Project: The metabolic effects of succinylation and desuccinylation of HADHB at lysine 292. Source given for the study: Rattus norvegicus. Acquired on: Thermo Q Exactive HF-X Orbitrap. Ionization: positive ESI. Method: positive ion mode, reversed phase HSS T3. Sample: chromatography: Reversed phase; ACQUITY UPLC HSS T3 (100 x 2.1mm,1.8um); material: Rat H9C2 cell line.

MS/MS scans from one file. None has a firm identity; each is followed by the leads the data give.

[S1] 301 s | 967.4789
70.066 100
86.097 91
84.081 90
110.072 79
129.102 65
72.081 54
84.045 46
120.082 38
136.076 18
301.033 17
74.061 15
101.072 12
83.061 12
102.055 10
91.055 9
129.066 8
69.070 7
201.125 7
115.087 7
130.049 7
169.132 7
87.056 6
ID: By mass alone: 136.076 C8H10NO+, 129.066 C5H9N2O2+, 115.087 C5H11N2O+, 102.055 C4H8NO2+, 101.072 C4H9N2O+, 91.055 C7H7+, 87.056 C3H7N2O+, 86.097 C5H12N+, 84.081 C5H10N+, 83.061 C4H7N2+, 74.061 C3H8NO+, 72.081 C4H10N+, 70.066 C4H8N+, 69.070 C5H9+. No confident formula. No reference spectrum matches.

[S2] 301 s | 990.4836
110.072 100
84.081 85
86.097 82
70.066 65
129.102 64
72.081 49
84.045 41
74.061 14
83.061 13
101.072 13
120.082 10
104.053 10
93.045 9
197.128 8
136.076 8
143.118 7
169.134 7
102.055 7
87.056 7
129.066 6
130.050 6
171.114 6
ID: By mass alone: 169.134 C9H17N2O+, 143.118 C7H15N2O+, 136.076 C8H10NO+, 130.050 C5H8NO3+, 129.066 C5H9N2O2+, 102.055 C4H8NO2+, 101.072 C4H9N2O+, 93.045 C5H5N2+, 87.056 C3H7N2O+, 86.097 C5H12N+, 84.081 C5H10N+, 83.061 C4H7N2+, 74.061 C3H8NO+, 72.081 C4H10N+, 70.066 C4H8N+. No confident formula. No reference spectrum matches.

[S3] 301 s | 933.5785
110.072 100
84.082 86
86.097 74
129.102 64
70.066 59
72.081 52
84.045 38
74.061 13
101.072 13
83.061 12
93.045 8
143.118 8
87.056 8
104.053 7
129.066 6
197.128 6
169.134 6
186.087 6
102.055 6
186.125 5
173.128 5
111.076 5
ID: By mass alone: 169.134 C9H17N2O+, 143.118 C7H15N2O+, 129.066 C5H9N2O2+, 102.055 C4H8NO2+, 101.072 C4H9N2O+, 93.045 C5H5N2+, 87.056 C3H7N2O+, 86.097 C5H12N+, 83.061 C4H7N2+, 74.061 C3H8NO+, 72.081 C4H10N+, 70.066 C4H8N+. No confident formula. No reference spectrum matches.

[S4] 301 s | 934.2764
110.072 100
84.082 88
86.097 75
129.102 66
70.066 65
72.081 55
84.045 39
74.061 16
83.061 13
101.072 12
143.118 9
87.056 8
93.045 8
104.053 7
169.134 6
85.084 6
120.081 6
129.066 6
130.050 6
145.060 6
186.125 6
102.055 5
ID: By mass alone: 169.134 C9H17N2O+, 145.060 C5H9N2O3+, 143.118 C7H15N2O+, 130.050 C5H8NO3+, 129.066 C5H9N2O2+, 102.055 C4H8NO2+, 101.072 C4H9N2O+, 93.045 C5H5N2+, 87.056 C3H7N2O+, 86.097 C5H12N+, 83.061 C4H7N2+, 74.061 C3H8NO+, 72.081 C4H10N+, 70.066 C4H8N+. No confident formula. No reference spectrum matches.

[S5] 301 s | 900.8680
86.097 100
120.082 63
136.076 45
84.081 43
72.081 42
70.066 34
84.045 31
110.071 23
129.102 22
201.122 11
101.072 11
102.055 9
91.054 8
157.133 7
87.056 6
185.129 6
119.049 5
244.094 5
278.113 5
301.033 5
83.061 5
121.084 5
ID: By mass alone: 136.076 C8H10NO+, 110.071 C5H8N3+, 102.055 C4H8NO2+, 101.072 C4H9N2O+, 91.054 C7H7+, 87.056 C3H7N2O+, 86.097 C5H12N+, 84.081 C5H10N+, 84.045 C4H6NO+, 72.081 C4H10N+, 70.066 C4H8N+. No confident formula. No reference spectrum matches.

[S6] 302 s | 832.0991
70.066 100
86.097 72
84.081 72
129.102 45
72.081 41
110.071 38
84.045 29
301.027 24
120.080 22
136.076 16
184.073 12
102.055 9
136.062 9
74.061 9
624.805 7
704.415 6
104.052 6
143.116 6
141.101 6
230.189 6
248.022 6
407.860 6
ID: By mass alone: 136.076 C8H10NO+, 110.071 C5H8N3+, 102.055 C4H8NO2+, 86.097 C5H12N+, 84.081 C5H10N+, 84.045 C4H6NO+, 74.061 C3H8NO+, 72.081 C4H10N+, 70.066 C4H8N+. No confident formula. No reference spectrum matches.

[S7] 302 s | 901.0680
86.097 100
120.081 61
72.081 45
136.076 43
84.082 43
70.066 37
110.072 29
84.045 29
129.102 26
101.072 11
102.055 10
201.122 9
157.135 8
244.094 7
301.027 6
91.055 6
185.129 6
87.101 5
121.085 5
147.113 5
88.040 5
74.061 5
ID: By mass alone: 147.113 C6H15N2O2+, 102.055 C4H8NO2+, 101.072 C4H9N2O+, 91.055 C7H7+, 88.040 C3H6NO2+, 86.097 C5H12N+, 84.082 C5H10N+, 72.081 C4H10N+, 70.066 C4H8N+. No confident formula. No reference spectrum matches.

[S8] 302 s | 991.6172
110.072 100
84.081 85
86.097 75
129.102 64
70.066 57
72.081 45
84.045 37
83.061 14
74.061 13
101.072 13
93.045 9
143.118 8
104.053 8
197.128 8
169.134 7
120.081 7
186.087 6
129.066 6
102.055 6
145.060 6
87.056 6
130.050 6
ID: By mass alone: 169.134 C9H17N2O+, 145.060 C5H9N2O3+, 143.118 C7H15N2O+, 130.050 C5H8NO3+, 129.066 C5H9N2O2+, 102.055 C4H8NO2+, 101.072 C4H9N2O+, 93.045 C5H5N2+, 87.056 C3H7N2O+, 86.097 C5H12N+, 84.081 C5H10N+, 83.061 C4H7N2+, 74.061 C3H8NO+, 72.081 C4H10N+, 70.066 C4H8N+. No confident formula. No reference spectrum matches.

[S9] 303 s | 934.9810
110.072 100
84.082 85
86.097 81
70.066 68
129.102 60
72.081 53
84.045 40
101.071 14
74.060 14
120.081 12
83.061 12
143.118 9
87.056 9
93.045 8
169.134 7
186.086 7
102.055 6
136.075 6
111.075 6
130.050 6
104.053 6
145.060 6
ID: By mass alone: 169.134 C9H17N2O+, 143.118 C7H15N2O+, 130.050 C5H8NO3+, 102.055 C4H8NO2+, 101.071 C4H9N2O+, 93.045 C5H5N2+, 87.056 C3H7N2O+, 86.097 C5H12N+, 84.082 C5H10N+, 84.045 C4H6NO+, 83.061 C4H7N2+, 74.060 C3H8NO+, 72.081 C4H10N+, 70.066 C4H8N+. No confident formula. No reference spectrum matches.

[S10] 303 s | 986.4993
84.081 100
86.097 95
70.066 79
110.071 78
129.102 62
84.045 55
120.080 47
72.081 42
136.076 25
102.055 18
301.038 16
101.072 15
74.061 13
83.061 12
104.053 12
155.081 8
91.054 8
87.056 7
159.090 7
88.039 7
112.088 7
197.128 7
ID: By mass alone: 136.076 C8H10NO+, 110.071 C5H8N3+, 102.055 C4H8NO2+, 101.072 C4H9N2O+, 91.054 C7H7+, 88.039 C3H6NO2+, 87.056 C3H7N2O+, 86.097 C5H12N+, 84.081 C5H10N+, 84.045 C4H6NO+, 83.061 C4H7N2+, 74.061 C3H8NO+, 72.081 C4H10N+, 70.066 C4H8N+. No confident formula. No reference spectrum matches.

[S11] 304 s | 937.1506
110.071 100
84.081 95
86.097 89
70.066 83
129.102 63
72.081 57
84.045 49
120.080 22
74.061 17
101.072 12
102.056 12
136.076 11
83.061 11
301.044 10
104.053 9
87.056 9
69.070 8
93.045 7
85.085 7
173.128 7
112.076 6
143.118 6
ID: By mass alone: 143.118 C7H15N2O+, 136.076 C8H10NO+, 112.076 C6H10NO+, 110.071 C5H8N3+, 102.056 C4H8NO2+, 101.072 C4H9N2O+, 93.045 C5H5N2+, 87.056 C3H7N2O+, 86.097 C5H12N+, 84.081 C5H10N+, 84.045 C4H6NO+, 83.061 C4H7N2+, 74.061 C3H8NO+, 72.081 C4H10N+, 70.066 C4H8N+, 69.070 C5H9+. No confident formula. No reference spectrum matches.

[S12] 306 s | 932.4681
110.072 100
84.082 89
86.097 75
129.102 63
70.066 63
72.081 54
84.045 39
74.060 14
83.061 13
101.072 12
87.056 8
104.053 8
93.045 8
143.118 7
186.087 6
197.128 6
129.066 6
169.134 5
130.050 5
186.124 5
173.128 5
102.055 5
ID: By mass alone: 169.134 C9H17N2O+, 143.118 C7H15N2O+, 130.050 C5H8NO3+, 129.066 C5H9N2O2+, 102.055 C4H8NO2+, 101.072 C4H9N2O+, 93.045 C5H5N2+, 87.056 C3H7N2O+, 86.097 C5H12N+, 84.045 C4H6NO+, 83.061 C4H7N2+, 74.060 C3H8NO+, 72.081 C4H10N+, 70.066 C4H8N+. No confident formula. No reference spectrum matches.

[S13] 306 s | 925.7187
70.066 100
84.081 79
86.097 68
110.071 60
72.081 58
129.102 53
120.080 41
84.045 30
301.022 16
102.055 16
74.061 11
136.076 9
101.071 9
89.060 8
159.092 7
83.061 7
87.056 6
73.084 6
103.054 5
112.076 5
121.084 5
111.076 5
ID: By mass alone: 159.092 C10H11N2+, 136.076 C8H10NO+, 112.076 C6H10NO+, 110.071 C5H8N3+, 103.054 C8H7+, 102.055 C4H8NO2+, 101.071 C4H9N2O+, 89.060 C4H9O2+, 87.056 C3H7N2O+, 86.097 C5H12N+, 84.081 C5H10N+, 84.045 C4H6NO+, 83.061 C4H7N2+, 74.061 C3H8NO+, 72.081 C4H10N+, 70.066 C4H8N+. No confident formula. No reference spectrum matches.

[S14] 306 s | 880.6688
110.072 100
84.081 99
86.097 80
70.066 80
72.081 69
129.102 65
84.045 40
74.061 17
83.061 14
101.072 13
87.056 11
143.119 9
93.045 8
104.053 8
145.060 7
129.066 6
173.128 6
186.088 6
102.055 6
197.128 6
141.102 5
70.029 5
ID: By mass alone: 145.060 C5H9N2O3+, 143.119 C7H15N2O+, 129.066 C5H9N2O2+, 102.055 C4H8NO2+, 101.072 C4H9N2O+, 93.045 C5H5N2+, 87.056 C3H7N2O+, 86.097 C5H12N+, 84.081 C5H10N+, 84.045 C4H6NO+, 83.061 C4H7N2+, 74.061 C3H8NO+, 72.081 C4H10N+, 70.066 C4H8N+, 70.029 C3H4NO+. No confident formula. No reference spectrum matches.

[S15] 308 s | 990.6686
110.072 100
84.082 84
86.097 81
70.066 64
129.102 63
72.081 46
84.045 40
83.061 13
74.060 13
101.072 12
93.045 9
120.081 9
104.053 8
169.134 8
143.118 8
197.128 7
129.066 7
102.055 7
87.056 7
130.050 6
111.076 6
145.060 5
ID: By mass alone: 169.134 C9H17N2O+, 143.118 C7H15N2O+, 130.050 C5H8NO3+, 129.066 C5H9N2O2+, 102.055 C4H8NO2+, 101.072 C4H9N2O+, 93.045 C5H5N2+, 87.056 C3H7N2O+, 86.097 C5H12N+, 83.061 C4H7N2+, 74.060 C3H8NO+, 72.081 C4H10N+, 70.066 C4H8N+. No confident formula. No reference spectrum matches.

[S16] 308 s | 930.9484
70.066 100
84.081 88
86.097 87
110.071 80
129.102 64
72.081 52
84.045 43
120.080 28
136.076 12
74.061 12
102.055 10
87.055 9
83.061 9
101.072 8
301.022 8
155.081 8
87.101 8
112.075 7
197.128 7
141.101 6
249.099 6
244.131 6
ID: By mass alone: 136.076 C8H10NO+, 110.071 C5H8N3+, 102.055 C4H8NO2+, 101.072 C4H9N2O+, 87.055 C3H7N2O+, 86.097 C5H12N+, 84.081 C5H10N+, 84.045 C4H6NO+, 83.061 C4H7N2+, 74.061 C3H8NO+, 72.081 C4H10N+, 70.066 C4H8N+. No confident formula. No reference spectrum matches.

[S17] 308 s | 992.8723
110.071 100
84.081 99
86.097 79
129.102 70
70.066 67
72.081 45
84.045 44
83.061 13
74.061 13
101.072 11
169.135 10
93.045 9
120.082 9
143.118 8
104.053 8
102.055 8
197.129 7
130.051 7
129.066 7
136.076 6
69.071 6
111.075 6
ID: By mass alone: 143.118 C7H15N2O+, 136.076 C8H10NO+, 130.051 C5H8NO3+, 129.066 C5H9N2O2+, 110.071 C5H8N3+, 102.055 C4H8NO2+, 93.045 C5H5N2+, 86.097 C5H12N+, 84.081 C5H10N+, 84.045 C4H6NO+, 83.061 C4H7N2+, 74.061 C3H8NO+, 72.081 C4H10N+, 70.066 C4H8N+, 69.071 C5H9+. No confident formula. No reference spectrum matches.

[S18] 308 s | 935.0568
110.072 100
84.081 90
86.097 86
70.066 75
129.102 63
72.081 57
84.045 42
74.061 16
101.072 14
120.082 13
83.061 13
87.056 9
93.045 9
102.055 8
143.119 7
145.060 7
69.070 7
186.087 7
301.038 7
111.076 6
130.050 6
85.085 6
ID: By mass alone: 145.060 C5H9N2O3+, 143.119 C7H15N2O+, 130.050 C5H8NO3+, 102.055 C4H8NO2+, 101.072 C4H9N2O+, 93.045 C5H5N2+, 87.056 C3H7N2O+, 86.097 C5H12N+, 84.081 C5H10N+, 83.061 C4H7N2+, 74.061 C3H8NO+, 72.081 C4H10N+, 70.066 C4H8N+, 69.070 C5H9+. No confident formula. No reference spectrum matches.

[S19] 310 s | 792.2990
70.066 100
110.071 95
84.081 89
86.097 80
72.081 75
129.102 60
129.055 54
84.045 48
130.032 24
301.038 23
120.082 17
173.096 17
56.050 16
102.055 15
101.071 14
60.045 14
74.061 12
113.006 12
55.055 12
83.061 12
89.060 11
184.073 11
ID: By mass alone: 129.055 C6H9O3+, 110.071 C5H8N3+, 102.055 C4H8NO2+, 101.071 C4H9N2O+, 89.060 C4H9O2+, 86.097 C5H12N+, 84.081 C5H10N+, 84.045 C4H6NO+, 83.061 C4H7N2+, 74.061 C3H8NO+, 72.081 C4H10N+, 70.066 C4H8N+, 60.045 C2H6NO+, 56.050 C3H6N+, 55.055 C4H7+. No confident formula. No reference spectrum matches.

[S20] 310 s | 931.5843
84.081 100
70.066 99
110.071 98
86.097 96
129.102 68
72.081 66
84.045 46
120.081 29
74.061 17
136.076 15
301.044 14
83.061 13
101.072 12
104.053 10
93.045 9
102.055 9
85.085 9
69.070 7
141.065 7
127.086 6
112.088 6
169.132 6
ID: By mass alone: 141.065 C6H9N2O2+, 136.076 C8H10NO+, 110.071 C5H8N3+, 102.055 C4H8NO2+, 101.072 C4H9N2O+, 93.045 C5H5N2+, 86.097 C5H12N+, 84.081 C5H10N+, 84.045 C4H6NO+, 83.061 C4H7N2+, 74.061 C3H8NO+, 72.081 C4H10N+, 70.066 C4H8N+, 69.070 C5H9+. No confident formula. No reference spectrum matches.

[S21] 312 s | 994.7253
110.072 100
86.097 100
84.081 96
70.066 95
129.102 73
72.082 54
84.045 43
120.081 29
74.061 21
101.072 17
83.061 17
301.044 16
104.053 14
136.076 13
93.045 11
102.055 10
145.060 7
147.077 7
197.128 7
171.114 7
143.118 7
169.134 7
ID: By mass alone: 169.134 C9H17N2O+, 147.077 C5H11N2O3+, 145.060 C5H9N2O3+, 143.118 C7H15N2O+, 136.076 C8H10NO+, 102.055 C4H8NO2+, 101.072 C4H9N2O+, 93.045 C5H5N2+, 86.097 C5H12N+, 84.081 C5H10N+, 84.045 C4H6NO+, 83.061 C4H7N2+, 74.061 C3H8NO+, 72.082 C4H10N+, 70.066 C4H8N+. No confident formula. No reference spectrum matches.

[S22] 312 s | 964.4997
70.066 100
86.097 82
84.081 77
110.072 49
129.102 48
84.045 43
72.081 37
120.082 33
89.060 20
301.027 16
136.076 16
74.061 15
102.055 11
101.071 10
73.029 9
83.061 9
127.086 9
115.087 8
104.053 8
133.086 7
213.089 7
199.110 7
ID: By mass alone: 136.076 C8H10NO+, 133.086 C6H13O3+, 115.087 C5H11N2O+, 102.055 C4H8NO2+, 101.071 C4H9N2O+, 89.060 C4H9O2+, 86.097 C5H12N+, 84.081 C5H10N+, 84.045 C4H6NO+, 83.061 C4H7N2+, 74.061 C3H8NO+, 73.029 C3H5O2+, 72.081 C4H10N+, 70.066 C4H8N+. No confident formula. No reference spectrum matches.
